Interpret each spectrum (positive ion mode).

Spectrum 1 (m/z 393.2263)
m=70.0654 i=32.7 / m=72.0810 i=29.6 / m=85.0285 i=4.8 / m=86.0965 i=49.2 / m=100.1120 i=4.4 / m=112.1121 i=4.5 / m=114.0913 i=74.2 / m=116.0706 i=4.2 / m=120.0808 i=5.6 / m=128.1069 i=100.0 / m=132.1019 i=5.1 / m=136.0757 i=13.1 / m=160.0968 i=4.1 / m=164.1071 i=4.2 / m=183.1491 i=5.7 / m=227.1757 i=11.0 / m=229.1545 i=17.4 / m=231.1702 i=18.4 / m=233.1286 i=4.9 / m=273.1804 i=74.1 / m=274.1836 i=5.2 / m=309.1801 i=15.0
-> By mass alone: 136.0757 C8H10NO+, 132.1019 C6H14NO2+, 128.1069 C7H14NO+, 120.0808 C8H10N+, 114.0913 C6H12NO+, 86.0965 C5H12N+, 72.0810 C4H10N+, 70.0654 C4H8N+. No confident formula. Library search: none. Retention 160 s.

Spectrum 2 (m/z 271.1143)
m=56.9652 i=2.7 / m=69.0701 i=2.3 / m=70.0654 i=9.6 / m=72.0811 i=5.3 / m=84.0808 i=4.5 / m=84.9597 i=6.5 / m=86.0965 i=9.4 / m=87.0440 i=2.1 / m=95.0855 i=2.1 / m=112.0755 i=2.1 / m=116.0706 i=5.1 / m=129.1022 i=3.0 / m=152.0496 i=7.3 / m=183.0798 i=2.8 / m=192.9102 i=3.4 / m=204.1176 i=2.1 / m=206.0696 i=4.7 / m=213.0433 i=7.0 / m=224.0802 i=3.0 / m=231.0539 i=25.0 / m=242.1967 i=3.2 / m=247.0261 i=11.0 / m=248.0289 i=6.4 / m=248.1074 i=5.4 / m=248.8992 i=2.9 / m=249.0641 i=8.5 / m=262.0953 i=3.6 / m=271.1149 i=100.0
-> Reads as inorganic or metal-containing ion. This scan alone may not settle the call. Retention 158 s.

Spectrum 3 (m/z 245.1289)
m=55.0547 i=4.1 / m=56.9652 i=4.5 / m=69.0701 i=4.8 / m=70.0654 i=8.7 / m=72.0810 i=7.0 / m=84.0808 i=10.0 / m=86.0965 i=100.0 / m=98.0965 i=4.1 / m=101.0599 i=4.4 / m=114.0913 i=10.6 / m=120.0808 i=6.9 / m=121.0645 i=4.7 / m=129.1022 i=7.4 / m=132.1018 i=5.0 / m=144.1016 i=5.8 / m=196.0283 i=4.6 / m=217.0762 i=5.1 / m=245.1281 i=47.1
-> Tentative composition C14H17N2O2+. Retention 159 s.
Peaks:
245.1281: C14H17N2O2+ precursor
129.1022: C6H13N2O+ (C8H4O lost)
121.0645: C8H9O+ (C6H8N2O lost)
120.0808: C8H10N+ (C6H7NO2 lost)
114.0913: C6H12NO+ (C8H5NO lost)
101.0599: C5H9O2+ (C9H8N2 lost)
98.0965: C6H12N+ (C8H5NO2 lost)
86.0965: C5H12N+ (C9H5NO2 lost)
84.0808: C5H10N+ (C9H7NO2 lost)
72.0810: C4H10N+ (C10H7NO2 lost)
70.0654: C4H8N+ (C10H9NO2 lost)
69.0701: C5H9+ (C9H8N2O2 lost)
55.0547: C4H7+ (C10H10N2O2 lost)

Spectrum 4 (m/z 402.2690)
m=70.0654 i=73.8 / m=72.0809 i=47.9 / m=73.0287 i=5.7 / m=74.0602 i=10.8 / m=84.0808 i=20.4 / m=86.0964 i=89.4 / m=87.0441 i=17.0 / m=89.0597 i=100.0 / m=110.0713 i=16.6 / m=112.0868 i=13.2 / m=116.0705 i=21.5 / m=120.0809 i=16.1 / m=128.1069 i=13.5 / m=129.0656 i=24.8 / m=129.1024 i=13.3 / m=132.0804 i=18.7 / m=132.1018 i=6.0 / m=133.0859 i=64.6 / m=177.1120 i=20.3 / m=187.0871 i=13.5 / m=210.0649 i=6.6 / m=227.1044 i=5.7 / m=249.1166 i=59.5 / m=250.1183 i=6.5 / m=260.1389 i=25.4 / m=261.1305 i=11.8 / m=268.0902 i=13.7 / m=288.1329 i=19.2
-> Composition C17H40NO9+; not identified further. Likely class: Organooxygen compounds. This scan alone may not settle the call. Retention 162 s.
Peaks:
177.1120: C8H17O4+
89.0597: C4H9O2+
87.0441: C4H7O2+
73.0287: C3H5O2+

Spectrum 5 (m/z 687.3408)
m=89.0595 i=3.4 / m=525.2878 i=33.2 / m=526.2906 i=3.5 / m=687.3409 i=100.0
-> Likely formula C28H56O17 ([M+Na]+, ion C28H56NaO17+). Retention 160 s.
Peaks:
687.3409: C28H56NaO17+ precursor
525.2878: C22H46NaO12+ (C6H10O5 lost)
89.0595: C4H9O2+
Candidates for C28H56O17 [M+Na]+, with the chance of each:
OCCOCCOCCOCCOCCOCCOCCOCCOCCOCCOCCOC1OC(CO)C(O)C(O)C1O (in silico) 18%
none of these 82%

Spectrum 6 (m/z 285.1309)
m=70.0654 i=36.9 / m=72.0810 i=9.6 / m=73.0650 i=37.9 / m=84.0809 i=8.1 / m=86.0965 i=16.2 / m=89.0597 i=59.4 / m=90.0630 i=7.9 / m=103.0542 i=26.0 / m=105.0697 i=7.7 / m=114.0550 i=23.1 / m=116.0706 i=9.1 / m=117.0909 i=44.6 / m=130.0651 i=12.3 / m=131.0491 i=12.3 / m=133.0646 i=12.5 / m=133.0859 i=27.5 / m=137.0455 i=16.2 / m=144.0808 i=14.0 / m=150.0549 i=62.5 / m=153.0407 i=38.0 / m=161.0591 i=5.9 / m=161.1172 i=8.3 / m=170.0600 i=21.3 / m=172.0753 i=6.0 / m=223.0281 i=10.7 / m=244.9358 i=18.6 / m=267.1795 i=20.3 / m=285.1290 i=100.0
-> By mass alone: 161.1172 C8H17O3+, 144.0808 C10H10N+, 130.0651 C9H8N+, 117.0909 C6H13O2+, 116.0706 C5H10NO2+, 114.0550 C5H8NO2+, 105.0697 C8H9+, 103.0542 C8H7+, 89.0597 C4H9O2+, 86.0965 C5H12N+, 84.0809 C5H10N+, 73.0650 C4H9O+, 72.0810 C4H10N+, 70.0654 C4H8N+. No confident formula. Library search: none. Retention 151 s.

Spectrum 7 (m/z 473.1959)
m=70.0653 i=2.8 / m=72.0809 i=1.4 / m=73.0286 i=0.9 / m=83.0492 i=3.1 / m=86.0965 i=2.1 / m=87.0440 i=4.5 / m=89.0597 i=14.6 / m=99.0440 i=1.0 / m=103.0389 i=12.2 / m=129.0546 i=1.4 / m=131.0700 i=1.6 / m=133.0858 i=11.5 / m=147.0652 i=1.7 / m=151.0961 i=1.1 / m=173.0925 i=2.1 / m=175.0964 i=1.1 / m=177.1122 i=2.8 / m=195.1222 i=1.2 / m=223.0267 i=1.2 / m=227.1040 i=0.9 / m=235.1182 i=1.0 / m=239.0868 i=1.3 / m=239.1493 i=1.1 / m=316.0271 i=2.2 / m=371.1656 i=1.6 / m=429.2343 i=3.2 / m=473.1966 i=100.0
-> By mass alone: 129.0546 C6H9O3+, 103.0389 C4H7O3+, 99.0440 C5H7O2+, 89.0597 C4H9O2+, 87.0440 C4H7O2+, 86.0965 C5H12N+, 83.0492 C5H7O+, 73.0286 C3H5O2+, 72.0809 C4H10N+, 70.0653 C4H8N+. Ranked ion formulas (unconfirmed): C17H33N2O13+ (score 0.09, explains 95%). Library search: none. Retention 152 s.

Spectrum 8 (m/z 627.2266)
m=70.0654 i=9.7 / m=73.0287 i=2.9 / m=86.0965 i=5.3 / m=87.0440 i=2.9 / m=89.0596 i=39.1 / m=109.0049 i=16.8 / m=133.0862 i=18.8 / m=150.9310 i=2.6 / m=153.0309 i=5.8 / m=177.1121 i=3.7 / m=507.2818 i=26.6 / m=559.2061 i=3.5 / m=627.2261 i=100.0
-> By mass alone: 89.0596 C4H9O2+, 87.0440 C4H7O2+, 86.0965 C5H12N+, 73.0287 C3H5O2+, 70.0654 C4H8N+. No confident formula. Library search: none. Retention 160 s.

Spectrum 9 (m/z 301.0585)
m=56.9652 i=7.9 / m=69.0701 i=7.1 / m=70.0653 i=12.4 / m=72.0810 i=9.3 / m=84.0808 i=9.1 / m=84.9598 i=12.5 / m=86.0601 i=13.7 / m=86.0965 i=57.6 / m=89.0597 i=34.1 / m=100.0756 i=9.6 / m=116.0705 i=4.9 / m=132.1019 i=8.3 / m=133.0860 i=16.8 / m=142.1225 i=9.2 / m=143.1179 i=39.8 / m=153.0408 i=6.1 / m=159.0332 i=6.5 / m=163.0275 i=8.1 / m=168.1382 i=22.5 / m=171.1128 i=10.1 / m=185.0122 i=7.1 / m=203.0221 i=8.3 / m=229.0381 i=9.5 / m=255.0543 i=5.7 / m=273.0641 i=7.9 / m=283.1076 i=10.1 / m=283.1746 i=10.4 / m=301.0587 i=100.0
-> Reads as metal adduct ion. This scan alone may not settle the call. Retention 160 s.

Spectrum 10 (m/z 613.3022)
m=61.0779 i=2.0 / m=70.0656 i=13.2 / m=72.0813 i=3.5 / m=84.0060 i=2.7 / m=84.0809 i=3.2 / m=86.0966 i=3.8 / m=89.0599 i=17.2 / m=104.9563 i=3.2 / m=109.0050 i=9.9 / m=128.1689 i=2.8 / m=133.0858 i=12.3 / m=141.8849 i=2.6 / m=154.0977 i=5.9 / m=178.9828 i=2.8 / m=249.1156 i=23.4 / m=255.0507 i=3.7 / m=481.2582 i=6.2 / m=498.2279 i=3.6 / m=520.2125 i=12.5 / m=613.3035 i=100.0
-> Tentative composition C35H41N4O6+. This scan alone may not settle the call. Retention 162 s.
Peaks:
613.3035: C35H41N4O6+ precursor
520.2125: C33H30NO5+ (C2H11N3O lost)
498.2279: C31H32NO5+ (C4H9N3O lost)
255.0507: C12H7N4O3+
249.1156: C17H15NO+•
154.0977: C7H12N3O+
86.0966: C5H12N+
84.0809: C5H10N+
72.0813: C4H10N+
70.0656: C4H8N+

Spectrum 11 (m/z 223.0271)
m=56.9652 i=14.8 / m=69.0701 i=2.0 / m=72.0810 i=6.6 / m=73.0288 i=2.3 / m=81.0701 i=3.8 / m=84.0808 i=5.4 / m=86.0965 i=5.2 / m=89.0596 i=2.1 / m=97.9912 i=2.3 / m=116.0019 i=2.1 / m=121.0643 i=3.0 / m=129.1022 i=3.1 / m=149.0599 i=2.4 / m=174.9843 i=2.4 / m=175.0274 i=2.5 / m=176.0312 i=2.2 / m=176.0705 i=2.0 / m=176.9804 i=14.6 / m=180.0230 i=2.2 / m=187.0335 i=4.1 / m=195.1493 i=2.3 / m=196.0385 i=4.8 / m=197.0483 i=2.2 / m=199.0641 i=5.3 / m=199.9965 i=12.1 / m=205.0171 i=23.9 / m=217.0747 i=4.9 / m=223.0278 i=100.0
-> Neutral losses: H2O to 205.0171. By mass alone: 89.0596 C4H9O2+, 81.0701 C6H9+, 73.0288 C3H5O2+, 69.0701 C5H9+. No confident formula. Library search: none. Retention 154 s.

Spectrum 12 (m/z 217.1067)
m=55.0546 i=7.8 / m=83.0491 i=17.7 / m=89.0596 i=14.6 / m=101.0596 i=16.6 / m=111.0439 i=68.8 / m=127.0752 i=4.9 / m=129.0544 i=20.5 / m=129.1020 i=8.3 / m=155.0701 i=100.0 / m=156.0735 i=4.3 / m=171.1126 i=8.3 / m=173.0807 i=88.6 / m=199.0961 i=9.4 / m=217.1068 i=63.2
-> [M+H]+ of C10H16O5; best candidate, uncertain: Lactone G (AA-DEG), O=C1CCCCC(=O)OCCOCCO1. Retention 157 s.
Peaks:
217.1068: C10H17O5+ precursor
199.0961: C10H15O4+ (H2O lost)
173.0807: C8H13O4+ (C2H4O lost)
155.0701: C8H11O3+ (C2H6O2 lost)
129.0544: C6H9O3+ (C4H8O2 lost)
127.0752: C7H11O2+ (C3H6O3 lost)
111.0439: C6H7O2+ (C4H10O3 lost)
101.0596: C5H9O2+ (C5H8O3 lost)
89.0596: C4H9O2+ (C6H8O3 lost)
83.0491: C5H7O+ (C5H10O4 lost)
55.0546: C4H7+ (C6H10O5 lost)
Candidates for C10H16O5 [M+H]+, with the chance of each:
Lactone G (AA-DEG), O=C1CCCCC(=O)OCCOCCO1 62%
none of these 38%

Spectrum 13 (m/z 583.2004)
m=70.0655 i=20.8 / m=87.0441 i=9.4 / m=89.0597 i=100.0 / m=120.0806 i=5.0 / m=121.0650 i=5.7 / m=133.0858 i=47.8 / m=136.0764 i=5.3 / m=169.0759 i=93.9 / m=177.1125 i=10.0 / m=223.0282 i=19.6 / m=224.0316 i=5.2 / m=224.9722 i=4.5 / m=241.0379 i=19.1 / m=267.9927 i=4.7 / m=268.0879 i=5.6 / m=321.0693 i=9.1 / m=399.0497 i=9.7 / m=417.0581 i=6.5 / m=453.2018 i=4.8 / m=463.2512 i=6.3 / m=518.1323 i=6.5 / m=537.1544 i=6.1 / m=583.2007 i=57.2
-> By mass alone: 136.0764 C8H10NO+, 121.0650 C8H9O+, 120.0806 C8H10N+, 89.0597 C4H9O2+, 87.0441 C4H7O2+, 70.0655 C4H8N+. No confident formula. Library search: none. Retention 152 s.

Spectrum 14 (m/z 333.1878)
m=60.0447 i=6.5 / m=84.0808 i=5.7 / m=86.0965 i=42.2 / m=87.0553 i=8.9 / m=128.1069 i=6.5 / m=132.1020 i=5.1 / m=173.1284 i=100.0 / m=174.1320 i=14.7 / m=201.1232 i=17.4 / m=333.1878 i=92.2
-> By mass alone: 173.1284 C8H17N2O2+, 132.1020 C6H14NO2+, 128.1069 C7H14NO+, 87.0553 C3H7N2O+, 86.0965 C5H12N+, 84.0808 C5H10N+, 60.0447 C2H6NO+. Ranked ion formulas (unconfirmed): C12H25N6O5+ (score 0.09, explains 74%). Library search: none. Retention 161 s.

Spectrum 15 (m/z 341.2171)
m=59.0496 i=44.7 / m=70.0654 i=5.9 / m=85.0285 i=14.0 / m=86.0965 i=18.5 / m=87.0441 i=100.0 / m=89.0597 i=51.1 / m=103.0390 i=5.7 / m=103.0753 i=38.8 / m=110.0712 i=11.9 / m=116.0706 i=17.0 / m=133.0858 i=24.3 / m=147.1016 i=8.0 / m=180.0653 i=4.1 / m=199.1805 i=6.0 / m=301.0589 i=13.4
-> By mass alone: 147.1016 C7H15O3+, 116.0706 C5H10NO2+, 110.0712 C5H8N3+, 103.0753 C5H11O2+, 103.0390 C4H7O3+, 89.0597 C4H9O2+, 87.0441 C4H7O2+, 86.0965 C5H12N+, 85.0285 C4H5O2+, 70.0654 C4H8N+, 59.0496 C3H7O+. No confident formula. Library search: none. Retention 158 s.

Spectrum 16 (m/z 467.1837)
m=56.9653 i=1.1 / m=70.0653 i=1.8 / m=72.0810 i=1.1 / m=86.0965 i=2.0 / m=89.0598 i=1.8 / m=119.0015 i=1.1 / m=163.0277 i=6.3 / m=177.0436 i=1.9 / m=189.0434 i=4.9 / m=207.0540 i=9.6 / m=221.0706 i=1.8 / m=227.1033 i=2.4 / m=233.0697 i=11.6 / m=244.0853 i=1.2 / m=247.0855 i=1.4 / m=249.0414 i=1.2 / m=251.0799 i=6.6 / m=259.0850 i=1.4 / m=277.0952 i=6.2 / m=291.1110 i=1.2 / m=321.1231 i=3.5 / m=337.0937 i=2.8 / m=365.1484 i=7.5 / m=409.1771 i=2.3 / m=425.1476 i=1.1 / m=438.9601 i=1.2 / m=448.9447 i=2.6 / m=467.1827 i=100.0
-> By mass alone: 89.0598 C4H9O2+, 86.0965 C5H12N+, 72.0810 C4H10N+, 70.0653 C4H8N+. No confident formula. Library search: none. Retention 152 s.

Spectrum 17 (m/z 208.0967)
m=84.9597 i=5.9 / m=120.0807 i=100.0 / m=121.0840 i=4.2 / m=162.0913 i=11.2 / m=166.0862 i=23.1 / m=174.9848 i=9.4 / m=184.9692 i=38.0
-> [M+H]+ of C11H13NO3, probably N-acetylphenylalanine, CC(=O)NC(Cc1ccccc1)C(=O)O. Likely class: Carboxylic acids and derivatives. Retention 151 s.
Peaks:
166.0862: C9H12NO2+ (C2H2O lost)
162.0913: C10H12NO+ (CH2O2 lost)
120.0807: C8H10N+ phenylalanine immonium
Candidates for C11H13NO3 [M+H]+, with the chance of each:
N-acetylphenylalanine, CC(=O)NC(Cc1ccccc1)C(=O)O 88%
none of these 12%

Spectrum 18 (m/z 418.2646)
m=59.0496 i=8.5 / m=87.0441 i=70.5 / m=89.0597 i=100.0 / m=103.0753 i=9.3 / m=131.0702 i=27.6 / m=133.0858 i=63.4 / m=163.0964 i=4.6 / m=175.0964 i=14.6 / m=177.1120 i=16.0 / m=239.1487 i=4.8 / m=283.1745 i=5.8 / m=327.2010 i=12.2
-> Likely formula C17H36O10 ([M+NH4]+, ion C17H40NO10+). Retention 151 s.
Peaks:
327.2010: C14H31O8+ (C3H9NO2 lost)
283.1745: C12H27O7+ (C5H13NO3 lost)
239.1487: C10H23O6+ (C7H17NO4 lost)
177.1120: C8H17O4+
175.0964: C8H15O4+
163.0964: C7H15O4+
131.0702: C6H11O3+
103.0753: C5H11O2+
89.0597: C4H9O2+
87.0441: C4H7O2+
59.0496: C3H7O+

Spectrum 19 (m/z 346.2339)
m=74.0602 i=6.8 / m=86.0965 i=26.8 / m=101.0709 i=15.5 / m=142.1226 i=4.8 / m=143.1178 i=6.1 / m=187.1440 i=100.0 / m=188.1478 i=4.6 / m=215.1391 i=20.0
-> Tentatively Thr-Leu-Ile, CCC(C)C(NC(=O)C(CC(C)C)NC(=O)C(N)C(C)O)C(=O)O or a related isomer (C16H31N3O5, [M+H]+). Likely class: Polypeptides. Retention 161 s.
Peaks:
215.1391: C10H19N2O3+ (C6H13NO2 lost)
187.1440: C9H19N2O2+ (C7H13NO3 lost)
143.1178: C7H15N2O+
142.1226: C8H16NO+
101.0709: C4H9N2O+
86.0965: C5H12N+
74.0602: C3H8NO+
Candidates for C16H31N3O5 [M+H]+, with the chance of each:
Thr-Ile-Ile, CCC(C)C(NC(=O)C(NC(=O)C(N)C(C)O)C(C)CC)C(=O)O 13%
Thr-Ile-Leu, CCC(C)C(NC(=O)C(N)C(C)O)C(=O)NC(CC(C)C)C(=O)O 7%
Thr-Leu-Ile, CCC(C)C(NC(=O)C(CC(C)C)NC(=O)C(N)C(C)O)C(=O)O 5%
none of these 75%

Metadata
Organism or sample type: Homo sapiens
Instrument: Q Exactive
Study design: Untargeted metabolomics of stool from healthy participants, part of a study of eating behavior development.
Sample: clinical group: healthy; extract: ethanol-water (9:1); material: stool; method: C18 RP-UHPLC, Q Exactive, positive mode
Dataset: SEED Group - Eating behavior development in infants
Tags: Metabolomics
